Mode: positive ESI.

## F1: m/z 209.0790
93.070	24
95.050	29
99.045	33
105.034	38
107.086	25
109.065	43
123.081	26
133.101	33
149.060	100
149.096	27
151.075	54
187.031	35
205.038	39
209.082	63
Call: Fragments with one fitting formula: 133.101 C10H13+, 109.065 C7H9O+, 107.086 C8H11+, 99.045 C5H7O2+, 95.050 C6H7O+, 93.070 C7H9+. Observed at 67 s.

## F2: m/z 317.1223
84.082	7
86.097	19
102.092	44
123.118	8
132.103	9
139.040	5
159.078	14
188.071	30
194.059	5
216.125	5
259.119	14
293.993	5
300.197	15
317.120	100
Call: Fragments with one fitting formula: 132.103 C6H14NO2+, 102.092 C5H12NO+, 86.097 C5H12N+. Often a marker: 86.097 (leucine or isoleucine immonium); isomers are possible. Observed at 68 s.

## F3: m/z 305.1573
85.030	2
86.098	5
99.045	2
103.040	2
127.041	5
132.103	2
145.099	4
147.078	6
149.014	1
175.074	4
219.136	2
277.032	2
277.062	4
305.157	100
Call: No annotation. Observed at 68 s.

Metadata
Sample origin: Homo sapiens
MS platform: Q Exactive
Study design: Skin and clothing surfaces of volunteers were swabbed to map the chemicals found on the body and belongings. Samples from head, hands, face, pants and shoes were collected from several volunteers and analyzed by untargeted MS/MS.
Preparation in this study: Prewashed swabs wetted with 50% ethanol; extracts analyzed by data dependent LC-MS/MS on a Q Exactive.
Extract: 50% ethanol swab
Material: skin and surface swab
Project: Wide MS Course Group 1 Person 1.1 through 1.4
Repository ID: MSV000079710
